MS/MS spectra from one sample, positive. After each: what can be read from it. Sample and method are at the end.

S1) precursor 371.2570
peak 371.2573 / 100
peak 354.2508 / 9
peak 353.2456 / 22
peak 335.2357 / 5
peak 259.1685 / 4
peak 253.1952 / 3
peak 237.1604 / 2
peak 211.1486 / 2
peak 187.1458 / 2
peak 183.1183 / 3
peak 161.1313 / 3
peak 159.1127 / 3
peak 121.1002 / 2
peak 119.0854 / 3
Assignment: Ion C24H35O3+, likely [M+H-2H2O]+ of C24H38O5; structure open. Likely class: Steroids and steroid derivatives. Eluted at 283 s.
Ranked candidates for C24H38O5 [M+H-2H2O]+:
- 11% 3beta,7alpha,12alpha-Trihydroxychol-5-en-24-oic Acid, CC(CCC(=O)O)C1CCC2C3C(O)C=C4CC(O)CCC4(C)C3CC(O)C12C
- 89% something else
Annotated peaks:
- 371.2573 = C24H35O3+ (precursor)
- 353.2456 = C24H33O2+ (loss of H2O)
- 335.2357 = C24H31O+ (loss of 2 H2O)
- 259.1685 = C17H23O2+
- 253.1952 = C19H25+
- 211.1486 = C16H19+
- 161.1313 = C12H17+
- 121.1002 = C9H13+
- 119.0854 = C9H11+

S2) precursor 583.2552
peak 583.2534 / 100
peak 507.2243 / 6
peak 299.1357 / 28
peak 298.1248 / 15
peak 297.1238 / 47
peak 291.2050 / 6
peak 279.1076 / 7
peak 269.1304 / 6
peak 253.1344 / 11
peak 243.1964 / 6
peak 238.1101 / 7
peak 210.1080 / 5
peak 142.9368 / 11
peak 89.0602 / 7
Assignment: Ion C33H35N4O6+, likely [M+H]+ of C33H34N4O6; structure open. Eluted at 293 s.
Annotated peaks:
- 583.2534 = C33H35N4O6+ (precursor)
- 297.1238 = C17H17N2O3+
- 291.2050 = C17H27N2O2+
- 279.1076 = C12H15N4O4+
- 269.1304 = C21H17+
- 253.1344 = C16H17N2O+
- 238.1101 = C15H14N2O+•
- 210.1080 = C6H16N3O5+

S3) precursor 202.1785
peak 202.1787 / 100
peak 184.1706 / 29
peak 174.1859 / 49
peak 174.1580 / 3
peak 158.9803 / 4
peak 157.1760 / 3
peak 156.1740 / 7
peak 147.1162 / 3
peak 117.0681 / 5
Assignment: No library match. Formula: undetermined. Low-mass fragments fit 156.1740 C10H22N+. Eluted at 270 s.

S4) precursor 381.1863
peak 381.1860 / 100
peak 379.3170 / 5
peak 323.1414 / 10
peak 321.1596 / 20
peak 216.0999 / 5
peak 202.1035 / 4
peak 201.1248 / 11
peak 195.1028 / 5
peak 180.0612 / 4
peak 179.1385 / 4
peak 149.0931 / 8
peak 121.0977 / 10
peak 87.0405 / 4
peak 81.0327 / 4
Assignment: Composition C18H30NaO7+; not identified further. A better scan would help confirm this. Eluted at 286 s.

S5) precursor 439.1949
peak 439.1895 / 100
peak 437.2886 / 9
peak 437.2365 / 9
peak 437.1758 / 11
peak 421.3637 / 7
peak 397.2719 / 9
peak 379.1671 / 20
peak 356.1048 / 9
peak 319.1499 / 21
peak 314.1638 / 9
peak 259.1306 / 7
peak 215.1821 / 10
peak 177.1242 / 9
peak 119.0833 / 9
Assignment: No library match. Formula: undetermined. Losses from the precursor: C6H12O6 to 259.1306. Eluted at 277 s.

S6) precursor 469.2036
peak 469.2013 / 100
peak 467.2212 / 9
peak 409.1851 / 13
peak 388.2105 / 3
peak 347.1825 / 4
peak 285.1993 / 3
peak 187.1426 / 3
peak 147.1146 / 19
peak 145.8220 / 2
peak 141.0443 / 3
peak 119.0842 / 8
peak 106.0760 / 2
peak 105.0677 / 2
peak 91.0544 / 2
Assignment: Ion formula probably C21H34NaO10+. Eluted at 297 s.
Annotated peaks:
- 469.2013 = C21H34NaO10+ (precursor)
- 409.1851 = C21H29O8+ (loss of H5NaO2)
- 388.2105 = C19H32O8+•
- 91.0544 = C7H7+

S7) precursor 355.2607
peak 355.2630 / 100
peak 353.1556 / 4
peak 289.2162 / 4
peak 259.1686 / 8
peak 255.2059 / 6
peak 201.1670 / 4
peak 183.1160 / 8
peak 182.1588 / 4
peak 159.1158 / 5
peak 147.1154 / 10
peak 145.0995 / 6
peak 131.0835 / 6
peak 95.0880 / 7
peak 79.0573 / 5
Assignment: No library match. Formula: undetermined. Low-mass fragments fit 159.1158 C12H15+. Eluted at 286 s.

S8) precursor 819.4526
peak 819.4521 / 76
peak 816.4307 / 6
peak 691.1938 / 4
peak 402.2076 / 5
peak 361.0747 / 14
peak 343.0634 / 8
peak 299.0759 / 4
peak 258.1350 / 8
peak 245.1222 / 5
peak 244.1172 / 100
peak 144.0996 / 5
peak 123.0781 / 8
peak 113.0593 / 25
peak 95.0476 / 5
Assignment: Ion formula probably C42H68NaO14+. A better scan would help confirm this. Eluted at 295 s.

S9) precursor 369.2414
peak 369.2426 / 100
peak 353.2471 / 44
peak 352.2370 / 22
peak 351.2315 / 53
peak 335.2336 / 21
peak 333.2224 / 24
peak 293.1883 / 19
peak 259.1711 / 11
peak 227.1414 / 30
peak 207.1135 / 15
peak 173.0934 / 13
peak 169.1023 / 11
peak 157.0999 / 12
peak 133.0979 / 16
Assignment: Ion formula probably C24H33O3+. Eluted at 267 s.

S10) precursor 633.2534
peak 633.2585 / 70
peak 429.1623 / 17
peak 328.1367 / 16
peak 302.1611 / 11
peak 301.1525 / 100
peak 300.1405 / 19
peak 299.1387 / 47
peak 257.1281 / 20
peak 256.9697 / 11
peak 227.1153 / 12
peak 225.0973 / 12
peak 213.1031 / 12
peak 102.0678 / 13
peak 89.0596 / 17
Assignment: Ion formula probably C33H37N4O9+. This spectrum alone may not be enough to confirm it. Eluted at 287 s.
Annotated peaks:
- 633.2585 = C33H37N4O9+ (precursor)
- 301.1525 = C17H21N2O3+
- 299.1387 = C17H19N2O3+
- 257.1281 = C15H17N2O2+
- 227.1153 = C11H17NO4+•
- 213.1031 = C13H13N2O+

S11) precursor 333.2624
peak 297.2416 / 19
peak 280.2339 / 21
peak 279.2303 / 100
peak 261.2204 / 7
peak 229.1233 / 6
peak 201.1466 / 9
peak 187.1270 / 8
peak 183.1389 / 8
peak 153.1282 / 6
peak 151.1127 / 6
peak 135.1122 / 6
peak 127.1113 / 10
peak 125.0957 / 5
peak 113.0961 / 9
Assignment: Ion C18H37O5+, likely [M+H]+ of C18H36O5; structure open. A better scan would help confirm this. Eluted at 292 s.
Ranked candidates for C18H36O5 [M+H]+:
- 8% Isophloionolic acid, O=C(O)CCCCCCCC(O)C(O)CCCCCCCCO
- 8% 9,10,13-trihydroxystearic acid, CCCCCC(O)CCC(O)C(O)CCCCCCCC(=O)O
- 3% 9,10,12-trihydroxyoctadecanoic acid, CCCCCCC(O)CC(O)C(O)CCCCCCCC(=O)O
- 81% something else
Annotated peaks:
- 297.2416 = C18H33O3+ (loss of 2 H2O)
- 279.2303 = C18H31O2+ (loss of 3 H2O)
- 261.2204 = C18H29O+ (loss of H8O4)
- 127.1113 = C8H15O+
- 125.0957 = C8H13O+
- 113.0961 = C7H13O+

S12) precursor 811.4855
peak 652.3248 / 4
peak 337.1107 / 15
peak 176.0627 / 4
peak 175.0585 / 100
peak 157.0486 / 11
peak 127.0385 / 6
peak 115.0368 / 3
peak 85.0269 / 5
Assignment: Ion formula probably C43H71O14+. Eluted at 290 s.

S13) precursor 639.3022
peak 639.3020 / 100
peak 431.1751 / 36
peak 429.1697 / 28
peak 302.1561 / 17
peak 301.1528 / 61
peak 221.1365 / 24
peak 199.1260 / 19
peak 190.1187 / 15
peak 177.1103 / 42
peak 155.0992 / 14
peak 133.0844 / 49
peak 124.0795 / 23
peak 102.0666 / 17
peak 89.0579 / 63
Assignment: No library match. Formula: undetermined. Eluted at 266 s.

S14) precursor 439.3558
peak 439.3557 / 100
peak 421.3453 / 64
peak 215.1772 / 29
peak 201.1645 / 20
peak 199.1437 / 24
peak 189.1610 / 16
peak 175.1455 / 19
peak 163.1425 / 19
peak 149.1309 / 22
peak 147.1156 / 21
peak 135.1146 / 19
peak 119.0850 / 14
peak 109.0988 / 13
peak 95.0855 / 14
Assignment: Ion formula probably C30H47O2+. Another ion of the same compound would help confirm this. Eluted at 301 s.

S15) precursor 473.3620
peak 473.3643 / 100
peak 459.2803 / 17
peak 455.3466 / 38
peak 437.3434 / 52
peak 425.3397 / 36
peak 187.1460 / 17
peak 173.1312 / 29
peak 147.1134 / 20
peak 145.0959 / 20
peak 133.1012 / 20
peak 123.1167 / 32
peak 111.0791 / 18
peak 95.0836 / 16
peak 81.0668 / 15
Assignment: Composition C30H49O4+; not identified further. Eluted at 293 s.

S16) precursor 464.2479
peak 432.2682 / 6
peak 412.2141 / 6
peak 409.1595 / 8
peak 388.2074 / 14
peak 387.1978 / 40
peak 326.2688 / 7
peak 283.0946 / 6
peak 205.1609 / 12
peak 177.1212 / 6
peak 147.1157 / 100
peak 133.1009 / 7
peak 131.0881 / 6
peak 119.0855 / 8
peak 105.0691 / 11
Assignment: Ion C21H38NO10+, likely [M+NH4]+ of C21H34O10; structure open. A better scan would help confirm this. Eluted at 297 s.
Annotated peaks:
- 388.2074 = C19H32O8+•
- 147.1157 = C11H15+
- 133.1009 = C10H13+
- 119.0855 = C9H11+
- 105.0691 = C8H9+

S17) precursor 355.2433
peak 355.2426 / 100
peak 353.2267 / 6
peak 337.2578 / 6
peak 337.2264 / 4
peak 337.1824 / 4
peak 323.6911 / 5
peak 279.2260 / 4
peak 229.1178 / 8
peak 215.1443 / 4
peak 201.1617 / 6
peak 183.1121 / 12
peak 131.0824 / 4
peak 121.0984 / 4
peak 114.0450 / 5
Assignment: Ion formula probably C18H36NaO5+. Another ion of the same compound would help confirm this. Eluted at 292 s.

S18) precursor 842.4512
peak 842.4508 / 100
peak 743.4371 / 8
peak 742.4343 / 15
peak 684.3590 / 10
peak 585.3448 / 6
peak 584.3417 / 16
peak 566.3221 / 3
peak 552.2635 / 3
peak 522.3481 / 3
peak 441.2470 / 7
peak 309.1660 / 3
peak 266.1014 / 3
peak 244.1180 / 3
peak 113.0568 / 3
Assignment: Ion formula probably C42H68NO16+. Another ion of the same compound would help confirm this. Eluted at 271 s.
Annotated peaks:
- 842.4508 = C42H68NO16+ (precursor)
- 742.4343 = C38H64NO13+
- 684.3590 = C34H54NO13+
- 584.3417 = C30H50NO10+
- 552.2635 = C24H42NO13+
- 441.2470 = C23H37O8+
- 266.1014 = C13H16NO5+
- 244.1180 = C11H18NO5+

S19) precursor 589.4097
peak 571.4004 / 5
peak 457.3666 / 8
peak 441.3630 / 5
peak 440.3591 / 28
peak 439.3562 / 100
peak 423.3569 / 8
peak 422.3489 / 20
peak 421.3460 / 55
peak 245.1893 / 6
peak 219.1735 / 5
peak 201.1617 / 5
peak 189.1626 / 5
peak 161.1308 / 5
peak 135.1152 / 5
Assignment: Ion C35H57O7+, likely [M+H]+ of C35H56O7; structure open. Eluted at 300 s.
Annotated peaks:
- 571.4004 = C35H55O6+ (loss of H2O)
- 457.3666 = C30H49O3+
- 439.3562 = C30H47O2+
- 421.3460 = C30H45O+
- 245.1893 = C17H25O+
- 219.1735 = C15H23O+
- 189.1626 = C14H21+

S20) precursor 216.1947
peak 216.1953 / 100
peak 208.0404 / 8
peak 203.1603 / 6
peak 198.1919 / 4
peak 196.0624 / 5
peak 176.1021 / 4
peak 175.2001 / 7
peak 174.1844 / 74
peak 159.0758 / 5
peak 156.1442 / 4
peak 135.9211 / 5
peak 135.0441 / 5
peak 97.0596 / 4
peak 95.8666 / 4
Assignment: Ion C12H26NO2+, likely [M+H]+ of C12H25NO2; structure open. A better scan would help confirm this. Eluted at 276 s.
Ranked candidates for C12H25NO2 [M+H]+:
- 9% CC(=O)NCCCCCCCCCCO (in silico)
- 4% CC(=O)OCCCCCCCCCCN (in silico)
- 87% something else
Annotated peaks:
- 216.1953 = C12H26NO2+ (precursor)
- 174.1844 = C10H24NO+ (loss of C2H2O)

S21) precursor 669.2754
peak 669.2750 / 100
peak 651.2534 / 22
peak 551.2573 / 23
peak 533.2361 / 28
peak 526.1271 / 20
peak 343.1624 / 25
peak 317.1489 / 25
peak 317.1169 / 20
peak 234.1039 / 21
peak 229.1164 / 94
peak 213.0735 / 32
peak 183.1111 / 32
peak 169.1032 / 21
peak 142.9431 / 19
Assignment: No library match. Formula: undetermined. Eluted at 289 s.

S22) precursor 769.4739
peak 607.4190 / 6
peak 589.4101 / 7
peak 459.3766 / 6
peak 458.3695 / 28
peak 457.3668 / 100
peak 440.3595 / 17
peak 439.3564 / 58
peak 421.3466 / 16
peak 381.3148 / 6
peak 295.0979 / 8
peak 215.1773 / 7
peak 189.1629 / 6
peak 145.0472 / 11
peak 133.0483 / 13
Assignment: Ion formula probably C41H69O13+. Eluted at 279 s.
Annotated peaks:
- 607.4190 = C35H59O8+
- 589.4101 = C35H57O7+
- 457.3668 = C30H49O3+
- 439.3564 = C30H47O2+
- 421.3466 = C30H45O+
- 381.3148 = C27H41O+
- 189.1629 = C14H21+
- 133.0483 = C5H9O4+

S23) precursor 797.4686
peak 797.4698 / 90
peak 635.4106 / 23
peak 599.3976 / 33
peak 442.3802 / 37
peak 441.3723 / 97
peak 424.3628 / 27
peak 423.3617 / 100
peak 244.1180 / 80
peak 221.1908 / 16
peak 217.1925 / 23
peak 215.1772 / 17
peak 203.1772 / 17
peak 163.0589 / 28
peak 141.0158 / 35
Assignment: Tentatively Soyasaponin III, CC1(C)CC(O)C2(C)CCC3(C)C(=CCC4C5(C)CCC(OC6OC(C(=O)O)C(O)C(O)C6OC6OC(CO)C(O)C(O)C6O)C(C)(CO)C5CCC43C)C2C1 or a related isomer (C42H68O14, [M+H]+). Eluted at 294 s.
Ranked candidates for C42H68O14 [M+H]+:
- 38% Soyasaponin III, CC1(C)CC(O)C2(C)CCC3(C)C(=CCC4C5(C)CCC(OC6OC(C(=O)O)C(O)C(O)C6OC6OC(CO)C(O)C(O)C6O)C(C)(CO)C5CCC43C)C2C1
- 13% CC1(C)CC2C3=CCC4C5(C)CCC(OC6OC(C(=O)O)C(O)C(O)C6OC6OC(CO)C(O)C(O)C6O)C(C)(CO)C5CCC4(C)C3(C)CCC2(C)CC1O
- 49% something else
Annotated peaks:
- 797.4698 = C42H69O14+ (precursor)
- 635.4106 = C36H59O9+
- 599.3976 = C29H59O12+
- 442.3802 = C30H50O2+•
- 441.3723 = C30H49O2+
- 423.3617 = C30H47O+
- 221.1908 = C15H25O+
- 163.0589 = C6H11O5+

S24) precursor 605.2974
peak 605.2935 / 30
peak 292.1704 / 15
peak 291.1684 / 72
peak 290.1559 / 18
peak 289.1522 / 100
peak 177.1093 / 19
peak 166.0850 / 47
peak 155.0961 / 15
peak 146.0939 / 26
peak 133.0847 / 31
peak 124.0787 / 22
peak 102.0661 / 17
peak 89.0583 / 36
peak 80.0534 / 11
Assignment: Ion C33H41N4O7+, likely [M+H]+ of C33H40N4O7; structure open. A better scan would help confirm this. Eluted at 275 s.
Annotated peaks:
- 605.2935 = C33H41N4O7+ (precursor)
- 291.1684 = C16H23N2O3+
- 166.0850 = C9H12NO2+
- 102.0661 = C3H8N3O+

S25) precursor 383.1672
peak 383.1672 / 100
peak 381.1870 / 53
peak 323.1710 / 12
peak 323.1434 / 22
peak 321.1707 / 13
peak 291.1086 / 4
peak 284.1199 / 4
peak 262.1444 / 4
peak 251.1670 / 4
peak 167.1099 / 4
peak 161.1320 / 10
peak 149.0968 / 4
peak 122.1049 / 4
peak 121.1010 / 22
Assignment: Ion formula probably C17H28NaO8+. A better scan would help confirm this. Eluted at 283 s.

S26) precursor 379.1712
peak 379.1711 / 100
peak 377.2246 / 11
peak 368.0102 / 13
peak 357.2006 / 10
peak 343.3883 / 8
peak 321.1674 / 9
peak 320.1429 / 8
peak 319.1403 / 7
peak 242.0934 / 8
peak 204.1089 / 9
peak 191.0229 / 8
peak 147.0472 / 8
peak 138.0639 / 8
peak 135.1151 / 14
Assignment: Ion formula probably C18H28NaO7+. A better scan would help confirm this. Eluted at 277 s.

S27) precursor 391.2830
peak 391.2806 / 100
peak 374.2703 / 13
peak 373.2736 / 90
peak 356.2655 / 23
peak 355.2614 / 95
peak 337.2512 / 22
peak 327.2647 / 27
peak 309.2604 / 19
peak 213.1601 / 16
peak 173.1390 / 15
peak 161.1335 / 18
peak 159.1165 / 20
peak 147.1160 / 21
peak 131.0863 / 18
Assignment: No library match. Ranked ion formulas (unconfirmed): C24H39O4+ 0.92. Assuming C24H39O4+: peaks explained: 373.2736 C24H37O3+, 355.2614 C24H35O2+, 337.2512 C24H33O+, 159.1165 C12H15+, 147.1160 C11H15+, 131.0863 C10H11+. Losses from the precursor: 2 H2O to 355.2614, 3 H2O to 337.2512, CH2O2 + H2O to 327.2647. Eluted at 300 s.

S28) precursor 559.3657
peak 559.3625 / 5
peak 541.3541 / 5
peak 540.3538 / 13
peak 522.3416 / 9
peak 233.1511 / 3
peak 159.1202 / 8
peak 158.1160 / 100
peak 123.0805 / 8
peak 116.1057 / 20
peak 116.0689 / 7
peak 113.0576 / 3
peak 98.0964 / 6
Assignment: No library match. Formula: undetermined. Low-mass fragments fit 123.0805 C8H11O+, 98.0964 C6H12N+. Eluted at 264 s.

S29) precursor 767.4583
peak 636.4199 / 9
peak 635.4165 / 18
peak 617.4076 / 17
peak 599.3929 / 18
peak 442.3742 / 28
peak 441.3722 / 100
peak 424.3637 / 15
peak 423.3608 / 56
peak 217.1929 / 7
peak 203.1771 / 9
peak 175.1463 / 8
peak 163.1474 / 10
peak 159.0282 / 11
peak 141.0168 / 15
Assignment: Tentatively Soyasaponin IV, CC1(C)CC(O)C2(C)CCC3(C)C(=CCC4C5(C)CCC(OC6OC(C(=O)O)C(O)C(O)C6OC6OCC(O)C(O)C6O)C(C)(CO)C5CCC43C)C2C1 or a related isomer (C41H66O13, [M+H]+). Eluted at 298 s.
Ranked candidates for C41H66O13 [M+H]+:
- 17% Soyasaponin IV, CC1(C)CC(O)C2(C)CCC3(C)C(=CCC4C5(C)CCC(OC6OC(C(=O)O)C(O)C(O)C6OC6OCC(O)C(O)C6O)C(C)(CO)C5CCC43C)C2C1
- 83% something else
Annotated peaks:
- 635.4165 = C36H59O9+
- 617.4076 = C29H61O13+
- 599.3929 = C36H55O7+
- 441.3722 = C30H49O2+
- 423.3608 = C30H47O+
- 163.1474 = C12H19+
- 159.0282 = C6H7O5+

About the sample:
Sample origin: Homo sapiens
MS platform: maXis impact HD
Study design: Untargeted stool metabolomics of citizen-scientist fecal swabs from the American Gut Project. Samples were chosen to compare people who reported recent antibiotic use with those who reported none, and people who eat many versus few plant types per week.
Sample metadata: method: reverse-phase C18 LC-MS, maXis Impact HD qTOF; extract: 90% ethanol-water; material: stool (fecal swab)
Dataset: American Gut Phase 1 - Metabolomics
